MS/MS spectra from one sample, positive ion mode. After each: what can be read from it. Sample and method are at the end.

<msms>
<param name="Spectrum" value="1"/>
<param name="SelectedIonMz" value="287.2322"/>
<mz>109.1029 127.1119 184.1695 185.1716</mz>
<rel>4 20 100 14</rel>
<ann>"" "C8H15O+" "C11H22NO+" ""</ann>
</msms>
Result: [M+H]+ of C15H30N2O3, probably carboxymethyl-dimethyl-[3-(octanoylamino)propyl]azanium, CCCCCCCC(=O)NCCC[N+](C)(C)CC(=O)[O-]. Eluted at 263 s.
Candidates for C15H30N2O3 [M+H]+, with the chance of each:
- 0.82 carboxymethyl-dimethyl-[3-(octanoylamino)propyl]azanium, CCCCCCCC(=O)NCCC[N+](C)(C)CC(=O)[O-]
- 0.18 other

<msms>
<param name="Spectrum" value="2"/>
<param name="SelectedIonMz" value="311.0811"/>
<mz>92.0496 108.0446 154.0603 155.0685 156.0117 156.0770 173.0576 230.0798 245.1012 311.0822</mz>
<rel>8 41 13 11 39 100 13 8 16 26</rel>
<ann>"C6H6N+" "C6H6NO+" "C6H8N3O2+" "" "C6H6NO2S+" "C6H10N3O2+" "" "" "C12H13N4O2+" "precursor"</ann>
</msms>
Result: [M+H]+ of C12H14N4O4S, probably Sulfadimethoxine, COc1cc(NS(=O)(=O)c2ccc(N)cc2)nc(OC)n1. Class: Benzene and substituted derivatives. Eluted at 280 s.
Candidates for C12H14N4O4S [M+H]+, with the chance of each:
- 0.78 Sulfadimethoxine, COc1cc(NS(=O)(=O)c2ccc(N)cc2)nc(OC)n1
- 0.09 sulphamoprine, COc1cc(OC)nc(NS(=O)(=O)c2ccc(N)cc2)n1
- 0.05 Sulfadoxine, COc1ncnc(NS(=O)(=O)c2ccc(N)cc2)c1OC
- 0.08 other

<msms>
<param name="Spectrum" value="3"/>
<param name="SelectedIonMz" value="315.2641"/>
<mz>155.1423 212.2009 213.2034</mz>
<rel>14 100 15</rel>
<ann>"C10H19O+" "C13H26NO+" ""</ann>
</msms>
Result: [M+H]+ of C17H34N2O3; best candidate, uncertain: 2-[3-(decanoylamino)propyl-dimethylazaniumyl]acetate, CCCCCCCCCC(=O)NCCC[N+](C)(C)CC(=O)[O-]. Eluted at 321 s.
Candidates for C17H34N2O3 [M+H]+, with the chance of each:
- 0.54 2-[3-(decanoylamino)propyl-dimethylazaniumyl]acetate, CCCCCCCCCC(=O)NCCC[N+](C)(C)CC(=O)[O-]
- 0.46 other

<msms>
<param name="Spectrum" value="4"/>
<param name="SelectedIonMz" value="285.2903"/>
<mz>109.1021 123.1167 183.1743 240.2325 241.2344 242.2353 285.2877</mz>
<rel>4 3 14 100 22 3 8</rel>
<ann>"" "" "C12H23O+" "C15H30NO+" "" "" "precursor"</ann>
</msms>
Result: [M+H]+ of C17H36N2O; probably N-[3-(Dimethylamino)propyl]dodecanamide, CCCCCCCCCCCC(=O)NCCCN(C)C or a near isomer. Class: Fatty Acyls. Eluted at 373 s.
Candidates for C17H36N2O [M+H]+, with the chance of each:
- 0.90 N-[3-(Dimethylamino)propyl]dodecanamide, CCCCCCCCCCCC(=O)NCCCN(C)C
- 0.10 other

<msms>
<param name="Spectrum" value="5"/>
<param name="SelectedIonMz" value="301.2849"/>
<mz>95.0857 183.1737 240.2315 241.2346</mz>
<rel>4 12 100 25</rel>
<ann>"C7H11+" "C12H23O+" "C15H30NO+" ""</ann>
</msms>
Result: [M+H]+ of C17H36N2O2; probably lauramidopropyl dimethylamine oxide, CCCCCCCCCCCC(=O)NCCC[N+](C)(C)[O-] or a near isomer. Class: Fatty Acyls. Eluted at 375 s.
Candidates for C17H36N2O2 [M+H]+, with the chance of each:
- 0.76 lauramidopropyl dimethylamine oxide, CCCCCCCCCCCC(=O)NCCC[N+](C)(C)[O-]
- 0.24 other

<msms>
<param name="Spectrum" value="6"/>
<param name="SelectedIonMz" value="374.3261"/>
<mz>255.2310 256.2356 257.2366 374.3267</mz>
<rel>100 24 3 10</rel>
<ann>"C16H31O2+" "" "" "precursor"</ann>
</msms>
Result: Tentatively bis(2-hydroxyethyl)-methyl-(2-tetradecanoyloxyethyl)azanium, CCCCCCCCCCCCCC(=O)OCC[N+](C)(CCO)CCO or a related isomer (C21H44NO4, [M]+). Eluted at 443 s.
Candidates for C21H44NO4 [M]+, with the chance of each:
- 0.60 bis(2-hydroxyethyl)-methyl-(2-tetradecanoyloxyethyl)azanium, CCCCCCCCCCCCCC(=O)OCC[N+](C)(CCO)CCO
- 0.40 other

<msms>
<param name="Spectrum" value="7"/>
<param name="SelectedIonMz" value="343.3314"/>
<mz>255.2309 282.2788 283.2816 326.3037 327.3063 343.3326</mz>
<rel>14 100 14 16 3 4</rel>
<ann>"C16H31O2+" "C18H36NO+" "" "C20H40NO2+" "" "precursor"</ann>
</msms>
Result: C20H43N2O2+; most likely C20H42N2O2 as [M+H]+. No structure assigned. Eluted at 450 s.
Candidates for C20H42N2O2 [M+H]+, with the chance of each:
- 0.30 N-[2-(2-hydroxyethylamino)ethyl]hexadecanamide, CCCCCCCCCCCCCCCC(=O)NCCNCCO
- 0.09 CCCCCCCCCCCCCCCC(=O)N(CCN)CCO (in silico)
- 0.61 other

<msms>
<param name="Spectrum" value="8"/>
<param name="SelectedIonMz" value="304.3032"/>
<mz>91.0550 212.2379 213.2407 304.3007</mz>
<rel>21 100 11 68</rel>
<ann>"C7H7+" "C14H30N+" "" "precursor"</ann>
</msms>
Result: Ion formula probably C21H38N+. Eluted at 455 s.

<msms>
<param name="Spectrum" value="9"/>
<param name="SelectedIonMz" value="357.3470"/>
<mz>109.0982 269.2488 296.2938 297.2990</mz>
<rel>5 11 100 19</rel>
<ann>"" "C17H33O2+" "C19H38NO+" ""</ann>
</msms>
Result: Ion formula probably C21H45N2O2+. Eluted at 468 s.
Candidates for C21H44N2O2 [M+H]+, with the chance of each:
- 0.23 3-(hexadecanoylamino)-N,N-dimethylpropan-1-amine oxide, CCCCCCCCCCCCCCCC(=O)NCCC[N+](C)(C)[O-]
- 0.77 other

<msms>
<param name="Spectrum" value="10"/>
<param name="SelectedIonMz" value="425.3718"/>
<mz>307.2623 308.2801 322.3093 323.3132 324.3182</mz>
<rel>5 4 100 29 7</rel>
<ann>"C20H35O2+" "" "C21H40NO+" "" ""</ann>
</msms>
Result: Tentatively CCCCCCCCC=CCCCCCCCC(=O)NCCC[N+](C)(C)CC(=O)[O-] or a related isomer (C25H48N2O3, [M+H]+). Eluted at 476 s.
Candidates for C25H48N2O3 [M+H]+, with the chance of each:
- 0.69 CCCCCCCCC=CCCCCCCCC(=O)NCCC[N+](C)(C)CC(=O)[O-]
- 0.31 other

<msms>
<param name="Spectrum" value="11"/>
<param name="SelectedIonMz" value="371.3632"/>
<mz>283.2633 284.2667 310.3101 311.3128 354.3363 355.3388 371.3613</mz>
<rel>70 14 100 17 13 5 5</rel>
<ann>"C18H35O2+" "" "C20H40NO+" "" "C22H44NO2+" "" "precursor"</ann>
</msms>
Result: C22H47N2O2+; most likely C22H46N2O2 as [M+H]+. No structure assigned. Eluted at 495 s.
Candidates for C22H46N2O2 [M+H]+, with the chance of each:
- 0.30 N-[2-(2-hydroxyethylamino)ethyl]octadecanamide, CCCCCCCCCCCCCCCCCC(=O)NCCNCCO
- 0.03 N-(2-aminoethyl)-N-(2-hydroxyethyl)octadecanamide, CCCCCCCCCCCCCCCCCC(=O)N(CCN)CCO
- 0.67 other

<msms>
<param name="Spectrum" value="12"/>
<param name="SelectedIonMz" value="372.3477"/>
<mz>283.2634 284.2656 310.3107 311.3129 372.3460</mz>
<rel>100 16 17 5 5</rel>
<ann>"C18H35O2+" "" "C20H40NO+" "" "precursor"</ann>
</msms>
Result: C22H46NO3+; most likely C22H45NO3 as [M+H]+. No structure assigned. Eluted at 496 s.
Candidates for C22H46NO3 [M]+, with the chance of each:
- 0.11 2-hexadecanoyloxyethyl-(2-hydroxyethyl)-dimethylazanium, CCCCCCCCCCCCCCCC(=O)OCC[N+](C)(C)CCO
- 0.89 other

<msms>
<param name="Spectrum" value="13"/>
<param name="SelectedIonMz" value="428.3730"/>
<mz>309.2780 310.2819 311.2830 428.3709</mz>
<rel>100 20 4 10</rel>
<ann>"C20H37O2+" "" "" "precursor"</ann>
</msms>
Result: Tentatively CCCCCCCCC=CCCCCCCCC(=O)OCC[N+](C)(CCO)CCO or a related isomer (C25H50NO4, [M]+). Eluted at 496 s.
Candidates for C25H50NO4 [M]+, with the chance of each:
- 0.59 CCCCCCCCC=CCCCCCCCC(=O)OCC[N+](C)(CCO)CCO
- 0.41 other

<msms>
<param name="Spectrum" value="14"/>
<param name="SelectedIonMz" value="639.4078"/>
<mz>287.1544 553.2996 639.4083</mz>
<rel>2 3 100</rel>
<ann>"" "C29H45O10+" "precursor"</ann>
</msms>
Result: Ion formula probably C35H59O10+. A better scan would help confirm this. Eluted at 501 s.
Candidates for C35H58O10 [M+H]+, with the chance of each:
- 0.12 CCCCCCC1C(=O)OC(C)C(O)C=CC=CC=CC=CC=C(C)C(O)CC(O)CC(O)CC(O)CC(O)CC(O)CC1O
- 0.88 other

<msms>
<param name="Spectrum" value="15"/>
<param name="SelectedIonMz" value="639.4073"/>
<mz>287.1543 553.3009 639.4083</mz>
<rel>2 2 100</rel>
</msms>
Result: Ion formula probably C35H59O10+. A better scan would help confirm this. Eluted at 502 s.

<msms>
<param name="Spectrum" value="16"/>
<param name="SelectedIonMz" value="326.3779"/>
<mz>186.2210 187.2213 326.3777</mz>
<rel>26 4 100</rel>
<ann>"C12H28N+" "" "precursor"</ann>
</msms>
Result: Didecyl-dimethylammonium, CCCCCCCCCC[N+](C)(C)CCCCCCCCCC or a close isomer (C22H48N, [M]+). Class: Organonitrogen compounds. Eluted at 524 s.
Candidates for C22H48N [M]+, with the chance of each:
- 0.96 Didecyl-dimethylammonium, CCCCCCCCCC[N+](C)(C)CCCCCCCCCC
- 0.04 other

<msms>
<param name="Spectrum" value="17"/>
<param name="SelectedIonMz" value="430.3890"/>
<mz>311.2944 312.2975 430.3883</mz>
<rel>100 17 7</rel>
<ann>"C20H39O2+" "" "precursor"</ann>
</msms>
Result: Tentatively bis(2-hydroxyethyl)-methyl-(2-octadecanoyloxyethyl)azanium, CCCCCCCCCCCCCCCCCC(=O)OCC[N+](C)(CCO)CCO or a related isomer (C25H52NO4, [M]+). Eluted at 525 s.
Candidates, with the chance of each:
- 0.62 bis(2-hydroxyethyl)-methyl-(2-octadecanoyloxyethyl)azanium, CCCCCCCCCCCCCCCCCC(=O)OCC[N+](C)(CCO)CCO as [M]+
- 0.04 2-(2-prop-2-enoxyethoxy)ethyl octadecanoate, C=CCOCCOCCOC(=O)CCCCCCCCCCCCCCCCC as [M+NH4]+
- 0.03 2-[2-[2-(methylamino)ethoxy]ethoxy]ethyl octadecanoate, CCCCCCCCCCCCCCCCCC(=O)OCCOCCOCCNC as [M+H]+
- 0.31 other

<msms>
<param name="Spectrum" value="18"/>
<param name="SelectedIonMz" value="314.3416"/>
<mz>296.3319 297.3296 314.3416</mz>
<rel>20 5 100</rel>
<ann>"C20H42N+" "" "precursor"</ann>
</msms>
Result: C20H44NO+; most likely C20H43NO as [M+H]+. No structure assigned. Eluted at 537 s.

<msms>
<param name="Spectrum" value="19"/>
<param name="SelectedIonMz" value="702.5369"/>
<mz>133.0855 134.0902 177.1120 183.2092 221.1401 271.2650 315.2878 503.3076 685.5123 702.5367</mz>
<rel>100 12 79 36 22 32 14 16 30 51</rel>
<ann>"" "" "" "C13H27+" "C10H21O5+" "C17H35O2+" "C19H39O3+" "C22H47O12+" "C35H73O12+" "precursor"</ann>
</msms>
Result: C35H76NO12+; most likely C35H72O12 as [M+NH4]+. No structure assigned. Class: Organooxygen compounds. Eluted at 539 s.
Candidates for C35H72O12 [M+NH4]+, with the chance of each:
- 0.32 CCCCCCCCCCCCCOCCOCCOCCOCCOCCOCCOCCOCCOCCOCCOCCO
- 0.04 CC(C)CCCCCCCCCCOCCOCCOCCOCCOCCOCCOCCOCCOCCOCCOCCO
- 0.64 other

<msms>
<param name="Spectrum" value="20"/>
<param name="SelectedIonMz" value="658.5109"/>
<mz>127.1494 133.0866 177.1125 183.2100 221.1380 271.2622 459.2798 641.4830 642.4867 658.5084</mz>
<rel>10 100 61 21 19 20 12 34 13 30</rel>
<ann>"C9H19+" "" "" "C13H27+" "C10H21O5+" "C17H35O2+" "C20H43O11+" "C33H69O11+" "" "precursor"</ann>
</msms>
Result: Tentatively C13-Alcohol-10-ethoxylate, CCCCCCCCCCCCCOCCOCCOCCOCCOCCOCCOCCOCCOCCOCCO or a related isomer (C33H68O11, [M+NH4]+). Class: Organooxygen compounds. Eluted at 541 s.
Candidates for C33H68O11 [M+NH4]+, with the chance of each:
- 0.41 C13-Alcohol-10-ethoxylate, CCCCCCCCCCCCCOCCOCCOCCOCCOCCOCCOCCOCCOCCOCCO
- 0.04 CC(C)CCCCCCCCCCOCCOCCOCCOCCOCCOCCOCCOCCOCCOCCO
- 0.55 other

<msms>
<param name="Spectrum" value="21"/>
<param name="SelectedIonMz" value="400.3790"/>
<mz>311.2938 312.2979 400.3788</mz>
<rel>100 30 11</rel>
<ann>"C20H39O2+" "" "precursor"</ann>
</msms>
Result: Tentatively 2-hydroxyethyl-dimethyl-(2-octadecanoyloxyethyl)azanium, CCCCCCCCCCCCCCCCCC(=O)OCC[N+](C)(C)CCO or a related isomer (C24H50NO3, [M]+). Eluted at 543 s.
Candidates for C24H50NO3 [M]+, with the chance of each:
- 0.59 2-hydroxyethyl-dimethyl-(2-octadecanoyloxyethyl)azanium, CCCCCCCCCCCCCCCCCC(=O)OCC[N+](C)(C)CCO
- 0.41 other

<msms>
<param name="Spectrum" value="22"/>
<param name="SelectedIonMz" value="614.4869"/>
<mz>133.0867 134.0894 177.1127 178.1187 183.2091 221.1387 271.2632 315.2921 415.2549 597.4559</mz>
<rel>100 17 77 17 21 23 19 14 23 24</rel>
<ann>"" "" "" "" "C13H27+" "C10H21O5+" "C17H35O2+" "" "C18H39O10+" "C31H65O10+"</ann>
</msms>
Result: Tentatively CCCCCCCCCCCCCOCCOCCOCCOCCOCCOCCOCCOCCOCCO or a related isomer (C31H64O10, [M+NH4]+). Class: Organooxygen compounds. Eluted at 544 s.
Candidates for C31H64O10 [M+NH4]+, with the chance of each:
- 0.37 CCCCCCCCCCCCCOCCOCCOCCOCCOCCOCCOCCOCCOCCO
- 0.06 CC(C)CCCCCCCCCCOCCOCCOCCOCCOCCOCCOCCOCCOCCO
- 0.04 CCCCCCCCCCC(C)COCCOCCOCCOCCOCCOCCOCCOCCOCCO
- 0.53 other

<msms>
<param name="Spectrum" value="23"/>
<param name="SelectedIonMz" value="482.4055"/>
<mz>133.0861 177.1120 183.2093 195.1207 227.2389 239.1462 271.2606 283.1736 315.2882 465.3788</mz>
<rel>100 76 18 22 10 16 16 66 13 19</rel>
<ann>"" "" "C13H27+" "C8H19O5+" "C15H31O+" "C10H23O6+" "" "C12H27O7+" "" "C25H53O7+"</ann>
</msms>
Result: C25H56NO7+; most likely C25H52O7 as [M+NH4]+. No structure assigned. Eluted at 548 s.
Candidates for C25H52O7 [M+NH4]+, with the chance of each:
- 0.24 CCCCCCCCCCCCCOCCOCCOCCOCCOCCOCCO
- 0.08 CCCCCCCCCCCC(C)OCCOCCOCCOCCOCCOCCO (in silico)
- 0.68 other

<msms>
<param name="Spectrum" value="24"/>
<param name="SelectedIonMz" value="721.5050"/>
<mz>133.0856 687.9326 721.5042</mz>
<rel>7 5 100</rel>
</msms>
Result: C36H74NaO12+; most likely C36H74O12 as [M+Na]+. No structure assigned. Class: Organooxygen compounds. This ion alone may not settle the call. Eluted at 568 s.

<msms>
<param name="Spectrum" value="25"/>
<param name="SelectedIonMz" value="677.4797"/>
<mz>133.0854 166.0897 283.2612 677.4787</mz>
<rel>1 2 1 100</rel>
<ann>"" "" "C18H35O2+" "precursor"</ann>
</msms>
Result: Ion formula C34H70NaO11+; adduct and structure open. Class: Organooxygen compounds. This ion alone may not settle the call. Eluted at 569 s.

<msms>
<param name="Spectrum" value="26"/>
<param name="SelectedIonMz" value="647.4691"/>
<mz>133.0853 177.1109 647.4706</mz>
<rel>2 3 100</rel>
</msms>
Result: C33H68NaO10+; most likely C33H68O10 as [M+Na]+. No structure assigned. A better scan would help confirm this. Eluted at 594 s.
Candidates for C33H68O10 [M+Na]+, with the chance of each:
- 0.17 CCCCCCCCCCCCCCCOCCOCCOCCOCCOCCOCCOCCOCCOCCO
- 0.07 CCCCCCCCCCCCOCC(C)OCC(C)OCC(C)OCCOCCOCCOCCOCCOCCO
- 0.06 CCCCCCCCCCCCCOCCOCCOCCOCCOCCOCCOCCOCCOCCOCC
- 0.70 other

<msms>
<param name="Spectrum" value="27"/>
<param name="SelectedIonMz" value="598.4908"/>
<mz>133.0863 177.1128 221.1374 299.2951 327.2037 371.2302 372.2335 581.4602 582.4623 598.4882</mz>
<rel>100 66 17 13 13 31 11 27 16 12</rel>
<ann>"" "" "" "C19H39O2+" "" "C16H35O9+" "" "C31H65O9+" "C30H64NO9+" "precursor"</ann>
</msms>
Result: Tentatively CCCCCCCCCCCCCCCOCCOCCOCCOCCOCCOCCOCCOCCO or a related isomer (C31H64O9, [M+NH4]+). Class: Organooxygen compounds. Eluted at 600 s.
Candidates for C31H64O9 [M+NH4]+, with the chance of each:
- 0.41 CCCCCCCCCCCCCCCOCCOCCOCCOCCOCCOCCOCCOCCO
- 0.59 other

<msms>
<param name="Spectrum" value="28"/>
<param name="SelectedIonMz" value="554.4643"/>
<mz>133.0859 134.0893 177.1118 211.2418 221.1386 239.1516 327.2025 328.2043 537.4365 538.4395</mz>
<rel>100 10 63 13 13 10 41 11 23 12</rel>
<ann>"" "" "" "C15H31+" "" "" "C14H31O8+" "" "C29H61O8+" ""</ann>
</msms>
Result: Tentatively CCCCCCCCCCCCCCCOCCOCCOCCOCCOCCOCCOCCO or a related isomer (C29H60O8, [M+NH4]+). Class: Organooxygen compounds. Eluted at 603 s.
Candidates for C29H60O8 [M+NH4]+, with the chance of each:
- 0.54 CCCCCCCCCCCCCCCOCCOCCOCCOCCOCCOCCOCCO
- 0.46 other

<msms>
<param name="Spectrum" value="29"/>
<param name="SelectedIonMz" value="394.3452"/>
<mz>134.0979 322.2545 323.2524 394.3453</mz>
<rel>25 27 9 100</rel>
<ann>"C9H12N+" "C23H32N+" "" "precursor"</ann>
</msms>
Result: [M+H]+ of C28H43N; best candidate, uncertain: DODPA, CC(C)(C)CC(C)(C)c1ccc(Nc2ccc(C(C)(C)CC(C)(C)C)cc2)cc1. Class: Benzene and substituted derivatives. Eluted at 719 s.
Candidates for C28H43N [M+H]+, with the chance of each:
- 0.69 DODPA, CC(C)(C)CC(C)(C)c1ccc(Nc2ccc(C(C)(C)CC(C)(C)C)cc2)cc1
- 0.12 CCCCCC(C)(C)c1ccc(Nc2ccc(C(C)(C)CCCCC)cc2)cc1
- 0.04 CCC(C)(C)C(C)(C)c1ccc(Nc2ccc(C(C)(C)C(C)(C)CC)cc2)cc1
- 0.15 other

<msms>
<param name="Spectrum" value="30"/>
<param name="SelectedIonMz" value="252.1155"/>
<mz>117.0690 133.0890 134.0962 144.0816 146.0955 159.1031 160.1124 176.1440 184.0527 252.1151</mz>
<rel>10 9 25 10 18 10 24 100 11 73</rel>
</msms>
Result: Losses from the precursor: C5H8 to 184.0527. Formula candidates: C12H18N3OS+ 0.34; C14H19ClNO+ 0.15. Eluted at 854 s.

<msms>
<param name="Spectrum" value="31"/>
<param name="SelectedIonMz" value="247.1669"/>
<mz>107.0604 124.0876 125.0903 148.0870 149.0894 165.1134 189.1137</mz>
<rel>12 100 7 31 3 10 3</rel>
<ann>"C6H7N2+" "C6H10N3+" "" "C8H10N3+" "" "C8H13N4+" ""</ann>
</msms>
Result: Ion formula probably C12H19N6+. Eluted at 854 s.

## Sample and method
Organism listed for the study: Homo sapiens
MS platform: maXis
Material: child mattress dust
Health: no asthma
Dataset: Mattress Dust
